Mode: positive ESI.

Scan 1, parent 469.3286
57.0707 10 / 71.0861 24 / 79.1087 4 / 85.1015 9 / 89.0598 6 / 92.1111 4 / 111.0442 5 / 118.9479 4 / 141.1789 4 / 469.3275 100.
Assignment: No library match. Formula: undetermined. Fragments with one fitting formula: 111.0442 C6H7O2+, 89.0598 C4H9O2+, 85.1015 C6H13+, 71.0861 C5H11+. Commonly read as 89.0598 (polyethylene glycol unit), though other structures fit. It comes off at 15.3 min.

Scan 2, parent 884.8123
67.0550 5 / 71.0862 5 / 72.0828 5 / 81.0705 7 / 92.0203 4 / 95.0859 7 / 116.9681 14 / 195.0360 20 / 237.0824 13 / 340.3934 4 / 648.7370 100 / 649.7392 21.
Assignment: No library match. Formula: undetermined. Fragments with one fitting formula: 95.0859 C7H11+, 81.0705 C6H9+, 71.0862 C5H11+. It comes off at 18.0 min.

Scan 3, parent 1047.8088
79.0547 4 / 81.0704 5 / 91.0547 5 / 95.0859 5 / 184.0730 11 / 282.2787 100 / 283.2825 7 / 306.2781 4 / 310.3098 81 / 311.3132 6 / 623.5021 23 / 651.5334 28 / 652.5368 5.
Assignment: Ion formula probably C61H112N2O9P+. This ion alone may not settle the call. It comes off at 16.5 min.

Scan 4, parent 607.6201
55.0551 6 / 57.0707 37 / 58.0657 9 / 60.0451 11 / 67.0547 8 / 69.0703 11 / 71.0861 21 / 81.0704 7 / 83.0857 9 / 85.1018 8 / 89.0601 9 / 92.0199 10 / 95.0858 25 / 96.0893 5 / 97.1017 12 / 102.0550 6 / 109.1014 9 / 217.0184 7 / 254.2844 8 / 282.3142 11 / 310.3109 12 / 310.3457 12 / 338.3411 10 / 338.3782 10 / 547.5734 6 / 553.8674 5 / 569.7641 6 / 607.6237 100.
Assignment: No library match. Formula: undetermined. Fragments with one fitting formula: 109.1014 C8H13+, 102.0550 C4H8NO2+, 97.1017 C7H13+, 95.0858 C7H11+, 89.0601 C4H9O2+, 85.1018 C6H13+, 83.0857 C6H11+, 81.0704 C6H9+, 71.0861 C5H11+, 69.0703 C5H9+, 67.0547 C5H7+, 60.0451 C2H6NO+, 58.0657 C3H8N+. Commonly read as 89.0601 (polyethylene glycol unit), though other structures fit. It comes off at 18.9 min.

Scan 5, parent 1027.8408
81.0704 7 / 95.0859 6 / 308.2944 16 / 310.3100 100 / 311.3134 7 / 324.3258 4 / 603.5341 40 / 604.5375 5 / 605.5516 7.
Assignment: Ion formula probably C59H116N2O9P+. This ion alone may not settle the call. It comes off at 17.1 min.

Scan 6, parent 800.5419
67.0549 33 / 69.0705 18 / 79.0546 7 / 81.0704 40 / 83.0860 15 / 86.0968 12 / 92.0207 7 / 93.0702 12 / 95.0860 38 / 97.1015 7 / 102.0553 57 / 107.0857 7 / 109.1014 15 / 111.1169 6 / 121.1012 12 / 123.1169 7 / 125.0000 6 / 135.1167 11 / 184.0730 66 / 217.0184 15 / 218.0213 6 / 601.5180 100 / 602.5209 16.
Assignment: Likely formula C43H78NO10P ([M+H]+, ion C43H79NO10P+). Class: Glycerophospholipids. Confidence 0.93. It comes off at 12.7 min.
Ranked candidates for C43H78NO10P [M+H]+: CCCCCC=CCC=CCCCCCCCC(=O)OC(COC(=O)CCCCCCCC=CCCCCCCCC)COP(=O)(O)OCCNCC(=O)O (in silico) 0.17; not listed 0.83
Peak assignments: m/z 184.0730 C5H15NO4P+; m/z 135.1167 C10H15+; m/z 125.0000 C2H6O4P+; m/z 123.1169 C9H15+; m/z 121.1012 C9H13+; m/z 111.1169 C8H15+; m/z 109.1014 C8H13+; m/z 107.0857 C8H11+; m/z 102.0553 C4H8NO2+; m/z 97.1015 C7H13+; m/z 95.0860 C7H11+; m/z 93.0702 C7H9+; m/z 86.0968 C5H12N+; m/z 83.0860 C6H11+; m/z 81.0704 C6H9+; m/z 79.0546 C6H7+; m/z 69.0705 C5H9+; m/z 67.0549 C5H7+

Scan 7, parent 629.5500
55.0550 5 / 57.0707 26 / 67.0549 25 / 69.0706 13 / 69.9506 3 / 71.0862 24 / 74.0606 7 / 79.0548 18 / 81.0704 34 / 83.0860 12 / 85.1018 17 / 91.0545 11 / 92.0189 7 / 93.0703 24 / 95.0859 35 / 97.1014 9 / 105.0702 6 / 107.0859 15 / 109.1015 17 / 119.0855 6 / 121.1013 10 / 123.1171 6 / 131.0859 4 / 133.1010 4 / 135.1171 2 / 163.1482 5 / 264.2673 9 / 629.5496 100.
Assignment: Ion formula probably C41H73O4+. Confidence 0.74. It comes off at 17.4 min.
Peak assignments: m/z 629.5496 precursor; m/z 163.1482 C12H19+; m/z 135.1171 C10H15+; m/z 133.1010 C10H13+; m/z 131.0859 C10H11+; m/z 123.1171 C9H15+; m/z 121.1013 C9H13+; m/z 119.0855 C9H11+; m/z 109.1015 C8H13+; m/z 107.0859 C8H11+; m/z 105.0702 C8H9+; m/z 97.1014 C7H13+; m/z 95.0859 C7H11+; m/z 93.0703 C7H9+; m/z 91.0545 C7H7+; m/z 85.1018 C6H13+; m/z 83.0860 C6H11+; m/z 81.0704 C6H9+; m/z 79.0548 C6H7+; m/z 71.0862 C5H11+; m/z 69.0706 C5H9+; m/z 67.0549 C5H7+; m/z 57.0707 C4H9+; m/z 55.0550 C4H7+

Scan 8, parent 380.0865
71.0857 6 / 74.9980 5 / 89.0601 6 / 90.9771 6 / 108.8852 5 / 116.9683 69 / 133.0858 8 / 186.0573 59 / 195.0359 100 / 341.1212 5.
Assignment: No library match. Formula: undetermined. Fragments with one fitting formula: 133.0858 C6H13O3+, 89.0601 C4H9O2+, 71.0857 C5H11+. It comes off at 20.7 min.

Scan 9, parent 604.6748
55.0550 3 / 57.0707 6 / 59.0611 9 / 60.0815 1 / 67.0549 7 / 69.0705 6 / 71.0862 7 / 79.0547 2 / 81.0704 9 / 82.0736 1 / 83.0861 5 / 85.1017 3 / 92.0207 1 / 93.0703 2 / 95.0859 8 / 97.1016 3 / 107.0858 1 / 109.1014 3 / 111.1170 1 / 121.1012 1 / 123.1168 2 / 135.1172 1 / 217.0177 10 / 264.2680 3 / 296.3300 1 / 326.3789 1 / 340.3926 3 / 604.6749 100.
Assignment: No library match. Formula: undetermined. Fragments with one fitting formula: 135.1172 C10H15+, 123.1168 C9H15+, 121.1012 C9H13+, 111.1170 C8H15+, 109.1014 C8H13+, 107.0858 C8H11+, 97.1016 C7H13+, 95.0859 C7H11+, 93.0703 C7H9+, 85.1017 C6H13+, 83.0861 C6H11+, 81.0704 C6H9+, 79.0547 C6H7+, 71.0862 C5H11+, 69.0705 C5H9+, 67.0549 C5H7+, 60.0815 C3H10N+. It comes off at 16.8 min.

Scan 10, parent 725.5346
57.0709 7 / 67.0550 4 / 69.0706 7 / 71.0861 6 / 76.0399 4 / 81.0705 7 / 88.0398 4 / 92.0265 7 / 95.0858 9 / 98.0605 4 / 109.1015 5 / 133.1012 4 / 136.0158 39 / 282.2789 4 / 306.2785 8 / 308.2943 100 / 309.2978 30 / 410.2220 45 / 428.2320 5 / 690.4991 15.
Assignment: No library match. Formula: undetermined. Mass differences fit H2O + NH3 to 690.4991. Fragments with one fitting formula: 95.0858 C7H11+, 81.0705 C6H9+, 71.0861 C5H11+, 69.0706 C5H9+. It comes off at 16.6 min.

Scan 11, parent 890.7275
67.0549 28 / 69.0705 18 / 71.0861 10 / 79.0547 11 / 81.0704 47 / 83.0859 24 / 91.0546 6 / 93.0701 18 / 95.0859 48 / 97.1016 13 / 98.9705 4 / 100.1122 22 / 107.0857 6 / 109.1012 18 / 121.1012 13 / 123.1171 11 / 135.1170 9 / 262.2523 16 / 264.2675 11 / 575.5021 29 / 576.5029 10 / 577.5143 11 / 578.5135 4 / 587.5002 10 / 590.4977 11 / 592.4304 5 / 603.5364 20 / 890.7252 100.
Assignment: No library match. Formula: undetermined. Fragments with one fitting formula: 135.1170 C10H15+, 123.1171 C9H15+, 121.1012 C9H13+, 109.1012 C8H13+, 107.0857 C8H11+, 100.1122 C6H14N+, 97.1016 C7H13+, 95.0859 C7H11+, 93.0701 C7H9+, 91.0546 C7H7+, 83.0859 C6H11+, 81.0704 C6H9+, 79.0547 C6H7+, 71.0861 C5H11+, 69.0705 C5H9+, 67.0549 C5H7+. It comes off at 18.2 min.

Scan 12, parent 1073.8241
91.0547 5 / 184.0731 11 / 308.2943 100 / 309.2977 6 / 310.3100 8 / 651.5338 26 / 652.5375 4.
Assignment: Ion formula probably C63H114N2O9P+. This ion alone may not settle the call. It comes off at 16.5 min.

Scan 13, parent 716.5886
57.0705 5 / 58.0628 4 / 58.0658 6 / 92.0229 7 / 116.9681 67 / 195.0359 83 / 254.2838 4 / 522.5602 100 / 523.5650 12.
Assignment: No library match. Formula: undetermined. Fragments with one fitting formula: 58.0658 C3H8N+, 57.0705 C4H9+. It comes off at 18.2 min.

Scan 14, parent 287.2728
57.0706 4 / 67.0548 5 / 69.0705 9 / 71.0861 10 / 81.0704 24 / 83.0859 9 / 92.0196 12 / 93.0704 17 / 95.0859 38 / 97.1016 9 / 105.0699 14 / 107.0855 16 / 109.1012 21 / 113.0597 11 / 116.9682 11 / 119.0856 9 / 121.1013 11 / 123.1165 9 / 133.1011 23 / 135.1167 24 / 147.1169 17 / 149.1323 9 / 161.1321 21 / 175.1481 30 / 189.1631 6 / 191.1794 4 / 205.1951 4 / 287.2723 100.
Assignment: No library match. Ranked ion formulas (unconfirmed): C21H35+ 0.77. Assuming C21H35+: assigned ions: 205.1951 C15H25+, 191.1794 C14H23+, 175.1481 C13H19+, 161.1321 C12H17+, 149.1323 C11H17+, 147.1169 C11H15+, 135.1167 C10H15+, 133.1011 C10H13+, 123.1165 C9H15+, 121.1013 C9H13+, 119.0856 C9H11+, 109.1012 C8H13+, 107.0855 C8H11+, 105.0699 C8H9+, 97.1016 C7H13+, 95.0859 C7H11+, 93.0704 C7H9+, 83.0859 C6H11+, 81.0704 C6H9+, 71.0861 C5H11+, 69.0705 C5H9+, 67.0548 C5H7+, 57.0706 C4H9+. It comes off at 19.5 min.

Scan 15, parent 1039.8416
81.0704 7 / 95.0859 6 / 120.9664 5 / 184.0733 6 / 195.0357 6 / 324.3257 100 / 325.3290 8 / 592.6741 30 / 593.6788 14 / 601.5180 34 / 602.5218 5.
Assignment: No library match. Formula: undetermined. Fragments with one fitting formula: 95.0859 C7H11+, 81.0704 C6H9+. It comes off at 17.0 min.

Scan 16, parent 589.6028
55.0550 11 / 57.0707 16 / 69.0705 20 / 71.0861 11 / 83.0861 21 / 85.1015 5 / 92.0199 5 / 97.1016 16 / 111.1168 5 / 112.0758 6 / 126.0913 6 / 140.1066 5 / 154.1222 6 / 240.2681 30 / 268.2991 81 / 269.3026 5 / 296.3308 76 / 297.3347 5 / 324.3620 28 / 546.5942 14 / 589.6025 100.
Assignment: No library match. Formula: undetermined. Fragments with one fitting formula: 126.0913 C7H12NO+, 112.0758 C6H10NO+, 111.1168 C8H15+, 97.1016 C7H13+, 85.1015 C6H13+, 83.0861 C6H11+, 71.0861 C5H11+, 69.0705 C5H9+. It comes off at 18.0 min.

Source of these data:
Organism or sample type: Homo sapiens
Mass spectrometer: Q-Exactive MS
Study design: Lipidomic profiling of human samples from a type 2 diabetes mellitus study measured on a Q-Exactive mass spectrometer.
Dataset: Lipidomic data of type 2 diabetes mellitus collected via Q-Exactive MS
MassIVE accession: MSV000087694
